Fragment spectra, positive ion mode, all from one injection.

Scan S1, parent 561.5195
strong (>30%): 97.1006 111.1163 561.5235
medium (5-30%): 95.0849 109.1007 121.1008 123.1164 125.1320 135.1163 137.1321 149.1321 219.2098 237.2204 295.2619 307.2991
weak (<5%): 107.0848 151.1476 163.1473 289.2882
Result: Tentative formulas, best first: C37H69O3+, score 0.84. Under C37H69O3+: fragment formulas: 307.2991 C21H39O+, 295.2619 C19H35O2+, 237.2204 C16H29O+, 219.2098 C16H27+, 163.1473 C12H19+, 151.1476 C11H19+, 149.1321 C11H17+, 137.1321 C10H17+, 135.1163 C10H15+, 125.1320 C9H17+, 123.1164 C9H15+, 121.1008 C9H13+, 111.1163 C8H15+, 109.1007 C8H13+, 107.0848 C8H11+, 97.1006 C7H13+, 95.0849 C7H11+. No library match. tR 71.8 min.

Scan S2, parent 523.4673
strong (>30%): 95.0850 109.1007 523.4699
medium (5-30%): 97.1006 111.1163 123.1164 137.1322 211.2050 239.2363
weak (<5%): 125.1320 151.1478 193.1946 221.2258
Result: Ion formula probably C33H63O4+. tR 71.8 min.
Peak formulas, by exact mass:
  95.0850 = C7H11+
  97.1006 = C7H13+
  109.1007 = C8H13+
  111.1163 = C8H15+
  123.1164 = C9H15+
  125.1320 = C9H17+
  137.1322 = C10H17+
  151.1478 = C11H19+
  193.1946 = C14H25+
  211.2050 = C14H27O+
  221.2258 = C16H29+
  239.2363 = C16H31O+
  523.4699 = C33H63O4+ (precursor)

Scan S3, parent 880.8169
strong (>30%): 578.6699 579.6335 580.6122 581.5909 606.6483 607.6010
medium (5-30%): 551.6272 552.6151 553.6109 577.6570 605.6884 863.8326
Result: Ion formula probably C55H108NO6+. What was isolated is the M+2 isotope of that ion. tR 71.9 min.

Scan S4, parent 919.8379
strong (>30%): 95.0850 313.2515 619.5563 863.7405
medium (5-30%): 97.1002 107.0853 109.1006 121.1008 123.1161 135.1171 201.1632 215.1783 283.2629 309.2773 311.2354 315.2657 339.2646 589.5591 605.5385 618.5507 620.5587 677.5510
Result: Ion formula probably C57H111N2O6+. This ion alone may not settle the call. (p = 0.57). tR 71.9 min.
Peak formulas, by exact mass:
  95.0850 = C7H11+
  97.1002 = C7H13+
  107.0853 = C8H11+
  109.1006 = C8H13+
  121.1008 = C9H13+
  123.1161 = C9H15+
  135.1171 = C10H15+
  201.1632 = C15H21+
  215.1783 = C16H23+
  283.2629 = C18H35O2+
  309.2773 = C20H37O2+
  311.2354 = C22H31O+
  313.2515 = C22H33O+
  315.2657 = C22H35O+
  339.2646 = C19H35N2O3+
  605.5385 = C38H71NO4+•
  620.5587 = C39H74NO4+

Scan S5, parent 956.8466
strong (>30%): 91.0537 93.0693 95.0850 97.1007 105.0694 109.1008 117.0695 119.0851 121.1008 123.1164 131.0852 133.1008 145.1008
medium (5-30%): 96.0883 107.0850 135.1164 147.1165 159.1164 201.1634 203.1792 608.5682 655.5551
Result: Ion formula probably C61H112NO6+. What was isolated is the M+2 isotope of that ion. (p = 0.60). tR 71.9 min.

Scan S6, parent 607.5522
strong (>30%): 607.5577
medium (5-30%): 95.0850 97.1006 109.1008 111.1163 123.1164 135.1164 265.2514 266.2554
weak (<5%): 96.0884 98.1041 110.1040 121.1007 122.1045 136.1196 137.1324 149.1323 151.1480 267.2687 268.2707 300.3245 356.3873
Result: By mass alone: 151.1480 C11H19+, 149.1323 C11H17+, 137.1324 C10H17+, 135.1164 C10H15+, 123.1164 C9H15+, 121.1007 C9H13+, 111.1163 C8H15+, 109.1008 C8H13+, 97.1006 C7H13+, 95.0850 C7H11+. Tentative formulas, best first: C41H71N2O+, score 0.18. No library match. tR 72.1 min.

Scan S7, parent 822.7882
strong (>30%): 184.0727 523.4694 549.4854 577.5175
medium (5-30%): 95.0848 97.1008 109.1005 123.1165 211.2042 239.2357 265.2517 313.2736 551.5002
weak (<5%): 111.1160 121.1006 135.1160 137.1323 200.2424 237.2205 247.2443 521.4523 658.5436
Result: By mass alone: 123.1165 C9H15+, 109.1005 C8H13+, 97.1008 C7H13+, 95.0848 C7H11+. No confident formula. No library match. tR 72.1 min.

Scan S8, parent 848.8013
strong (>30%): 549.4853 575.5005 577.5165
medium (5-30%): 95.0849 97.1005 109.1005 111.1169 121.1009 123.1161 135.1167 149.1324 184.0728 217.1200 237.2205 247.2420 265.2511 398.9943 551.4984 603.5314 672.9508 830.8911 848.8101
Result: Ion formula probably C54H106NO5+. tR 72.2 min.
Peak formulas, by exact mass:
  95.0849 = C7H11+
  97.1005 = C7H13+
  109.1005 = C8H13+
  111.1169 = C8H15+
  121.1009 = C9H13+
  123.1161 = C9H15+
  135.1167 = C10H15+
  149.1324 = C11H17+
  184.0728 = C9H12O4+•
  237.2205 = C16H29O+
  247.2420 = C18H31+
  265.2511 = C18H33O+
  549.4853 = C35H65O4+
  577.5165 = C37H69O4+
  848.8101 = C54H106NO5+ (precursor)

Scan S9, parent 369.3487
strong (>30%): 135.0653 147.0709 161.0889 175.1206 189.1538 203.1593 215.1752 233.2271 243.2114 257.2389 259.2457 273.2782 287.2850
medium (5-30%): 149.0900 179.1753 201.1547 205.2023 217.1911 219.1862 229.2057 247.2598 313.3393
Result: Ion formula probably C27H45+. This scan alone may not settle the call. Much of the strong signal is not assigned to this ion. tR 72.2 min.

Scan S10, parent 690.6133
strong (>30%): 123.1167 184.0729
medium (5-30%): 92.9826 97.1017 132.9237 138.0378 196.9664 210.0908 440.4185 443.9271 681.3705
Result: By mass alone: 123.1167 C9H15+, 97.1017 C7H13+. No confident formula. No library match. tR 72.2 min.

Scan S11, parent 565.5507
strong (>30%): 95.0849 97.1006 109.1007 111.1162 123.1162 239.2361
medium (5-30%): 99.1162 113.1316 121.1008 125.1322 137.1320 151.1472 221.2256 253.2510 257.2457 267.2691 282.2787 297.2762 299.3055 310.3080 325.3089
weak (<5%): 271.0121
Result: Tentative formulas, best first: C37H73O3+, score 0.75. Top candidate: [M+H]+ of C37H72O3. Under C37H73O3+: main product ions: 325.3089 C21H41O2+, 257.2457 C16H33O2+, 253.2510 C17H33O+, 239.2361 C16H31O+, 221.2256 C16H29+, 151.1472 C11H19+, 137.1320 C10H17+, 125.1322 C9H17+, 123.1162 C9H15+, 121.1008 C9H13+, 113.1316 C8H17+, 111.1162 C8H15+, 109.1007 C8H13+, 99.1162 C7H15+, 97.1006 C7H13+, 95.0849 C7H11+. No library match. tR 72.2 min.

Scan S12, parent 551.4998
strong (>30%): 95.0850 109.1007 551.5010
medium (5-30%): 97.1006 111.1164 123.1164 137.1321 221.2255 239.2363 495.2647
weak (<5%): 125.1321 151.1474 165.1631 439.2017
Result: The ion is C35H67O4+. (p = 1.00). tR 72.3 min.
Peak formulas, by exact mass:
  95.0850 = C7H11+
  97.1006 = C7H13+
  109.1007 = C8H13+
  111.1164 = C8H15+
  123.1164 = C9H15+
  125.1321 = C9H17+
  137.1321 = C10H17+
  151.1474 = C11H19+
  165.1631 = C12H21+
  221.2255 = C16H29+
  239.2363 = C16H31O+
  551.5010 = C35H67O4+ (precursor)

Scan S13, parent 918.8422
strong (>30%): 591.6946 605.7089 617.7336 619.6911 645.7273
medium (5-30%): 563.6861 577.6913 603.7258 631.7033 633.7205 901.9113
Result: The ion is C58H112NO6+. This scan alone may not settle the call. tR 72.3 min.

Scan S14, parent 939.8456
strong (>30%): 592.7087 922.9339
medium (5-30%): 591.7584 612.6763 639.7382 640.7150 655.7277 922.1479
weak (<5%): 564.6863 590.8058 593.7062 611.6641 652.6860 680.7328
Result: Ion formula probably C60H111N2O5+. This ion alone may not settle the call. Much of the strong signal is not assigned to this ion. tR 72.3 min.

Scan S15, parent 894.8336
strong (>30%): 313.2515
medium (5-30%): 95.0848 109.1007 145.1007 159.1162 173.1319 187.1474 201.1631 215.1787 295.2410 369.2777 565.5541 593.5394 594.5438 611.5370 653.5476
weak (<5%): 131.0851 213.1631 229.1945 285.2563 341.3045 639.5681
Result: Ion formula probably C56H110NO6+. tR 72.4 min.

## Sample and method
Organism: Homo sapiens
Acquired on: LTQ Orbitrap Velos
Method: lipidomics, positive mode
Treatment: MERS-CoV delta35 mutant infection
Material: Calu-3 2B4 cells
Time: 0 hours
Dataset: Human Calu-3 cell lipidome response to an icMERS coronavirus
